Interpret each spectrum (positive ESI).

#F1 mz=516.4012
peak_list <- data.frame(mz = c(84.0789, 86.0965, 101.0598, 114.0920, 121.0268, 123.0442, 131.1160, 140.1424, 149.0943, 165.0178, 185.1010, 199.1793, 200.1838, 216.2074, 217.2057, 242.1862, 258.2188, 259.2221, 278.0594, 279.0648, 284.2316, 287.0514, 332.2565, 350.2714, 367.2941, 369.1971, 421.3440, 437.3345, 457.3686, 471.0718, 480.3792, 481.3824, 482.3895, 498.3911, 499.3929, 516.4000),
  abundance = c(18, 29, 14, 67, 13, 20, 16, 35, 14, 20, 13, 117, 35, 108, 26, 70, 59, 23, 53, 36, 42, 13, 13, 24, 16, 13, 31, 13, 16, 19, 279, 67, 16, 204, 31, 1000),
  label = c(NA, "C5H12N+", "C5H9O2+", "C6H12NO+", NA, NA, NA, "C9H18N+", NA, "C8H5O4+", NA, NA, NA, "C11H26N3O+", NA, "C12H24N3O2+", NA, NA, NA, NA, NA, NA, NA, NA, "C21H39N2O3+", NA, "C25H45N2O3+ (C2H9NO3 lost)", NA, NA, NA, "C27H50N3O4+ (2 H2O lost)", NA, NA, "C27H52N3O5+ (H2O lost)", NA, "C27H54N3O6+ (precursor)"))
What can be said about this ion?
Ion formula probably C27H54N3O6+. tR 4.1 min.

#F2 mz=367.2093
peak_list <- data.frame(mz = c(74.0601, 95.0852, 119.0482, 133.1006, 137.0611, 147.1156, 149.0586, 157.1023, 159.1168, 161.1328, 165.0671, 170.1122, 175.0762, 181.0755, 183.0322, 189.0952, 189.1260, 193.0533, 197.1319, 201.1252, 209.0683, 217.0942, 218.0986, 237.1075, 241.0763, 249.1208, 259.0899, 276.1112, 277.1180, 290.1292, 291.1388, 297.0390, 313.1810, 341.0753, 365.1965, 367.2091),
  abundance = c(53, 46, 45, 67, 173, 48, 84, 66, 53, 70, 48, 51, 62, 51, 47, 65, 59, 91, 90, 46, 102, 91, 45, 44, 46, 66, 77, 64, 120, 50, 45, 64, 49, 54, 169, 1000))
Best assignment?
Ion formula probably C18H32NaO6+. This scan alone may not settle the call. tR 4.1 min.

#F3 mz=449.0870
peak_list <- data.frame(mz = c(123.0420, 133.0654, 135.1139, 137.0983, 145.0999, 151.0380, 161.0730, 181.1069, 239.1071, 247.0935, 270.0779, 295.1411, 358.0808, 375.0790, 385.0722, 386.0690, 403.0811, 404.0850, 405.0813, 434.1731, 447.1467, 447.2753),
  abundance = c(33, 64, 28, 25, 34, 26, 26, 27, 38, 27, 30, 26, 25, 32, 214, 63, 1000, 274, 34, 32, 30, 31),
  label = c(NA, "C9H9O+", NA, NA, NA, NA, NA, NA, NA, NA, NA, NA, NA, NA, "C23H13O6+ (CH2O2 + H2O lost)", NA, "C23H15O7+ (CH2O2 lost)", NA, NA, NA, NA, NA))
Identity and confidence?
Ion formula probably C24H17O9+. This scan alone may not settle the call. tR 4.1 min.

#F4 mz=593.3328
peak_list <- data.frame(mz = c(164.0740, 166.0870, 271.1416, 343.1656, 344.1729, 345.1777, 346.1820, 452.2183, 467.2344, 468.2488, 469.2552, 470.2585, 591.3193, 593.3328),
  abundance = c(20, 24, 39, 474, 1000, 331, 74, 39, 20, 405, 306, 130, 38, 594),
  label = c(NA, NA, NA, "C19H23N2O4+", "C19H24N2O4+•", NA, NA, NA, NA, "C26H34N3O5+", "C26H35N3O5+•", NA, NA, "C33H45N4O6+ (precursor)"))
Annotation?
C33H45N4O6+; most likely C33H44N4O6 as [M+H]+. No structure assigned. Likely class: Tetrapyrroles and derivatives. tR 4.1 min.
Possible structures for C33H44N4O6 [M+H]+ (probability): CCC1=C(C)C(=O)NC1CC1=NC(=Cc2[nH]c(CC3NC(=O)C(CC)C3C)c(C)c2CCC(=O)O)C(CCC(=O)O)=C1C (in silico) 12% | CCC=C(C)C(Cc1[nH]c(C=C2N=C(CC3NC(=O)C(C)=C3CC)C(C)=C2CCC(=O)O)c(CCC(=O)O)c1C)NC=O 4% | none of these 84%

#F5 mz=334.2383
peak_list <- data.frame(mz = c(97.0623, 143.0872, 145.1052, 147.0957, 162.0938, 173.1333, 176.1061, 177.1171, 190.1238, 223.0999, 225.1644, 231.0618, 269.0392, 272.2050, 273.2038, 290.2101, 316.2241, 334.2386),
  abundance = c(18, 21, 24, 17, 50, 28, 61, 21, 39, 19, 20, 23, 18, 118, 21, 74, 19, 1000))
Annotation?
Composition C20H32NO3+; not identified further. This scan alone may not settle the call. tR 4.2 min.

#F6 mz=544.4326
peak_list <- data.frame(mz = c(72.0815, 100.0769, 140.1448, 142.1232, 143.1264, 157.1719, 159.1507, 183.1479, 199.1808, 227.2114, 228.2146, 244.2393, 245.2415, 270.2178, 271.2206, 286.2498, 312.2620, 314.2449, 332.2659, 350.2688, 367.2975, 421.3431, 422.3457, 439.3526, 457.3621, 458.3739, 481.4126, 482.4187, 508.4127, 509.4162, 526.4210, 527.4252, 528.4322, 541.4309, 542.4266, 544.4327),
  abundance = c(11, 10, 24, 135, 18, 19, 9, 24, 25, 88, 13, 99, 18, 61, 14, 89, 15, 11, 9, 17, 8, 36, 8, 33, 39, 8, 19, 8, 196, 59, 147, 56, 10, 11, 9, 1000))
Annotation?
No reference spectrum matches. Candidate ion formulas, none certain: C29H58N3O6+ 0.86. Top candidate: [M+H]+ of C29H57N3O6. If C29H58N3O6+: assigned ions: 526.4210 C29H56N3O5+, 508.4127 C29H54N3O4+, 458.3739 C28H48N3O2+, 457.3621 C25H49N2O5+, 439.3526 C25H47N2O4+, 286.2498 C15H32N3O2+, 270.2178 C14H28N3O2+, 227.2114 C13H27N2O+, 199.1808 C11H23N2O+, 142.1232 C8H16NO+, 72.0815 C4H10N+. Neutral losses: H2O to 526.4210, 2 H2O to 508.4127. tR 4.2 min.

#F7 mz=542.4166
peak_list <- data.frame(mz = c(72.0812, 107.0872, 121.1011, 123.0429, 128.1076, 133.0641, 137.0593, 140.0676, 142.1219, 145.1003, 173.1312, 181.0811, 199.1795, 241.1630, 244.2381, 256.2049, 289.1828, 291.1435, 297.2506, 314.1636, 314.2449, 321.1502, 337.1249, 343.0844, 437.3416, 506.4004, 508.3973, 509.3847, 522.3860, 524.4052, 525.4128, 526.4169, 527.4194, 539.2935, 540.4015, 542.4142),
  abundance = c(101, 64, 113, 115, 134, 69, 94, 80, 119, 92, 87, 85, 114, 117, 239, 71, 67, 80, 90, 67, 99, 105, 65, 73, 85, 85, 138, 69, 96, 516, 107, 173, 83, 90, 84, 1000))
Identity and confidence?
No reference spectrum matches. Formula: undetermined. Neutral losses: H2O to 524.4052. Fragments with one fitting formula: 128.1076 C7H14NO+, 121.1011 C9H13+, 72.0812 C4H10N+. tR 4.3 min.

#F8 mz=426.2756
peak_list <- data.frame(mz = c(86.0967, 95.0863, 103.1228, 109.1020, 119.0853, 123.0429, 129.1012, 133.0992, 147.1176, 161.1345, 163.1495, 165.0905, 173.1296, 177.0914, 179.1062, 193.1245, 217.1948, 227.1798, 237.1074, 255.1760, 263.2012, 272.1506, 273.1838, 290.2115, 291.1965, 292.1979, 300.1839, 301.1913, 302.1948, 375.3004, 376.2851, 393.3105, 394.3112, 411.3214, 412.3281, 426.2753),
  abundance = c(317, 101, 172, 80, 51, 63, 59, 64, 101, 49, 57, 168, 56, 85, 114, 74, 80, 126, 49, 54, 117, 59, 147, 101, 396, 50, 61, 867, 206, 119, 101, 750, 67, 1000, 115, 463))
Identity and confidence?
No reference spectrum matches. Formula: undetermined. Fragments with one fitting formula: 119.0853 C9H11+, 103.1228 C5H15N2+, 86.0967 C5H12N+. Possible markers: 86.0967 (leucine or isoleucine immonium). tR 4.4 min.

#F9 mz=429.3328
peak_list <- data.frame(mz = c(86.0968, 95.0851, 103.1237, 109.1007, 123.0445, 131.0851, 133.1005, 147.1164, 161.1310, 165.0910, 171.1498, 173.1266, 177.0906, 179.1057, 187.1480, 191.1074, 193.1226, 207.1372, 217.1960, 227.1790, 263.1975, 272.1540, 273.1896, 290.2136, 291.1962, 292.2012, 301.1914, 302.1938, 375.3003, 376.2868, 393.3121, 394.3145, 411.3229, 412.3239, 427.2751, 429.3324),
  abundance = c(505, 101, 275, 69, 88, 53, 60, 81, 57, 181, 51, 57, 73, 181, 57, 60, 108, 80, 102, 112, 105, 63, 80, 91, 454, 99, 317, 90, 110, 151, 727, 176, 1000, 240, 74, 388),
  label = c("C5H12N+", "C7H11+", "C5H15N2+", "C8H13+", NA, "C10H11+", "C10H13+", "C11H15+", NA, "C10H13O2+", "C9H19N2O+", NA, "C11H13O2+", "C11H15O2+", "C14H19+", "C12H15O2+", "C12H17O2+", "C13H19O2+", "C16H25+", "C17H23+", "C12H27N2O4+", NA, NA, NA, NA, NA, NA, NA, "C23H39N2O2+ (3 H2O lost)", NA, "C23H41N2O3+ (2 H2O lost)", NA, "C23H43N2O4+ (H2O lost)", NA, NA, "C23H45N2O5+ (precursor)"))
Identity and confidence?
C23H45N2O5+; most likely C23H44N2O5 as [M+H]+. No structure assigned. tR 4.4 min.

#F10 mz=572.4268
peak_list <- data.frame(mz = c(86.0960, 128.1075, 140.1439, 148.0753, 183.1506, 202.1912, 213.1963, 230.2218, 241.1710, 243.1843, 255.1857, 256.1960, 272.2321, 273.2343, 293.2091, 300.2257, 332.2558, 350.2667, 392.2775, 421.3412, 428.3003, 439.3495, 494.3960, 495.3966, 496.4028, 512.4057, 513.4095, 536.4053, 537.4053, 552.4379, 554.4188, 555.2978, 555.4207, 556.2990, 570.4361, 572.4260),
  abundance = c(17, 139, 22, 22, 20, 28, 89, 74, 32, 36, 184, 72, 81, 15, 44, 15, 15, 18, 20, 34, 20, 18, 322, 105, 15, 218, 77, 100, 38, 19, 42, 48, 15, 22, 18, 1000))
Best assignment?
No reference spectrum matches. Formula: undetermined. Neutral losses: 2 H2O to 536.4053, C2H4O2 to 512.4057. Fragments with one fitting formula: 140.1439 C9H18N+, 128.1075 C7H14NO+, 86.0960 C5H12N+. tR 4.5 min.

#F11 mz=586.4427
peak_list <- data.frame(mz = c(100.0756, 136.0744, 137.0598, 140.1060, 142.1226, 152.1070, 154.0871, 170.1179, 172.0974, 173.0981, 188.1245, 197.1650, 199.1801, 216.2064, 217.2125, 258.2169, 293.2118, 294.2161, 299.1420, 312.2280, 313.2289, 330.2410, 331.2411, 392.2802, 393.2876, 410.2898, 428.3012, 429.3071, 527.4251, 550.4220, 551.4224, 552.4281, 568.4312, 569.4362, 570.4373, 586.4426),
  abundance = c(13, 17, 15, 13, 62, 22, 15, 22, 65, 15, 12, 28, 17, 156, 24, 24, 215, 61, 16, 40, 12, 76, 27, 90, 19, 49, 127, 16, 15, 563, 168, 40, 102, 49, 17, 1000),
  label = c(NA, NA, NA, NA, "C8H16NO+", NA, NA, NA, "C8H14NO3+", NA, NA, "C11H21N2O+", NA, "C11H26N3O+", NA, "C13H28N3O2+", "C18H29O3+", NA, NA, "C16H30N3O3+", NA, NA, NA, NA, NA, "C23H40NO5+", "C23H42NO6+", NA, NA, "C31H56N3O5+ (2 H2O lost)", NA, NA, "C31H58N3O6+ (H2O lost)", NA, NA, "C31H60N3O7+ (precursor)"))
What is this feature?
Ion formula probably C31H60N3O7+. tR 4.6 min.

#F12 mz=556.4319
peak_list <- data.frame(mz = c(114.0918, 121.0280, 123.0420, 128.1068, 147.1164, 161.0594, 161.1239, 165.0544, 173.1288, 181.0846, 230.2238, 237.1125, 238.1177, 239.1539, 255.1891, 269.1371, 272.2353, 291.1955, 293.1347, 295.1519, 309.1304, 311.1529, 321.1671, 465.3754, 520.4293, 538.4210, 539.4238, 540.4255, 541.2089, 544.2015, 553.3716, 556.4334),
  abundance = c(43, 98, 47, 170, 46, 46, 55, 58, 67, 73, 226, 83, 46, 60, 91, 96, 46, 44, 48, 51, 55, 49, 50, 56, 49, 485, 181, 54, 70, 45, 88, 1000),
  label = c("C6H12NO+", "C7H5O2+", NA, "C7H14NO+", "C11H15+", "C10H9O2+", NA, "C9H9O3+", "C8H17N2O2+", "C8H11N3O2+•", NA, "C13H17O4+", "C11H16N3O3+", "C16H19N2+", NA, NA, NA, "C18H27O3+", NA, "C14H21N3O4+•", NA, NA, NA, NA, NA, "C30H56N3O5+ (H2O lost)", NA, NA, NA, NA, NA, "C30H58N3O6+ (precursor)"))
What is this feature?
Ion formula probably C30H58N3O6+. tR 4.6 min.

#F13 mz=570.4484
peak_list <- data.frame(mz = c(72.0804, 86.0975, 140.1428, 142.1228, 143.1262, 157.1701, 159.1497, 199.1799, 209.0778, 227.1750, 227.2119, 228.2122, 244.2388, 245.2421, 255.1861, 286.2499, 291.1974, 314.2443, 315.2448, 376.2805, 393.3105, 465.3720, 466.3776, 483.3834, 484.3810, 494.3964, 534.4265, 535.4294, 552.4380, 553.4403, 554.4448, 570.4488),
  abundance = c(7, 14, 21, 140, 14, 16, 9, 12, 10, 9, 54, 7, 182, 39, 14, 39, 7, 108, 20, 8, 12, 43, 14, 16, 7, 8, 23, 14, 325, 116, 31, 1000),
  label = c(NA, NA, "C9H18N+", "C8H16NO+", NA, "C9H21N2+", NA, NA, NA, NA, "C13H27N2O+", NA, "C13H30N3O+", NA, "C17H23N2+", NA, NA, "C16H32N3O3+", NA, NA, NA, "C30H47N3O+•", NA, NA, NA, NA, "C31H56N3O4+ (2 H2O lost)", NA, "C31H58N3O5+ (H2O lost)", NA, NA, "C31H60N3O6+ (precursor)"))
What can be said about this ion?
Ion formula probably C31H60N3O6+. tR 4.6 min.

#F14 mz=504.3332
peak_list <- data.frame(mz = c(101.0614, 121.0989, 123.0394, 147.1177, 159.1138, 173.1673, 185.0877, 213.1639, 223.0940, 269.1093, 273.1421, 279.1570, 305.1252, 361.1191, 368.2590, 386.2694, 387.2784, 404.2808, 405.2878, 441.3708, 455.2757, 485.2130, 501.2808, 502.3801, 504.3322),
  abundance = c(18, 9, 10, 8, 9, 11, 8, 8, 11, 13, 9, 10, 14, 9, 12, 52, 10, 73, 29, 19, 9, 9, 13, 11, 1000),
  label = c(NA, NA, NA, "C11H15+", NA, NA, NA, "C16H21+", NA, NA, NA, NA, "C16H19NO5+•", NA, "C24H34NO2+", "C24H36NO3+", "C24H37NO3+•", "C24H38NO4+", "C24H39NO4+•", NA, NA, NA, NA, NA, "C29H46NO6+ (precursor)"))
What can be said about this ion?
Ion formula probably C29H46NO6+. This scan alone may not settle the call. tR 4.8 min.

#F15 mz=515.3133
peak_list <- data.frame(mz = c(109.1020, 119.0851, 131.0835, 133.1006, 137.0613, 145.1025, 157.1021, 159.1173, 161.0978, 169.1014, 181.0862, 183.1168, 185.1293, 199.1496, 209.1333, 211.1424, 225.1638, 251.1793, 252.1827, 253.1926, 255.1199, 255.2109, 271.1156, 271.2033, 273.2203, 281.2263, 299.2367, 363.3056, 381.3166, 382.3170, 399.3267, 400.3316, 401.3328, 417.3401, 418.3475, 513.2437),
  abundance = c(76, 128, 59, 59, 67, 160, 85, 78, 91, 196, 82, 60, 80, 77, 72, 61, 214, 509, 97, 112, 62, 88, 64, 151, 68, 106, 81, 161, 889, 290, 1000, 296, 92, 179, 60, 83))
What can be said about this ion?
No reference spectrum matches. Formula: undetermined. Fragments with one fitting formula: 169.1014 C13H13+, 159.1173 C12H15+, 133.1006 C10H13+, 119.0851 C9H11+. tR 5.0 min.

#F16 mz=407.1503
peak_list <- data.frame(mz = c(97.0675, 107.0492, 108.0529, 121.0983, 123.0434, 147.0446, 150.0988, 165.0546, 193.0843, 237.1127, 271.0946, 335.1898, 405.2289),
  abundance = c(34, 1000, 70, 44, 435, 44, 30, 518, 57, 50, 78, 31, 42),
  label = c(NA, "C7H7O+", NA, NA, NA, "C9H7O2+", NA, "C9H9O3+", NA, "C13H17O4+", NA, NA, NA))
What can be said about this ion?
C24H23O6+; most likely C24H22O6 as [M+H]+. No structure assigned. tR 5.1 min.

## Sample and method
Organism or sample type: Ceratotherium simum simum
Acquired on: maXis
Study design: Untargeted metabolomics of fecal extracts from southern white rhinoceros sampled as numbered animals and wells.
Extract: methanol
Method: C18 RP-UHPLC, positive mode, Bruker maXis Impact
Material: feces
Title: SD Zoo - TheWilds - Maxis
Tags: Rhino, fecal
MassIVE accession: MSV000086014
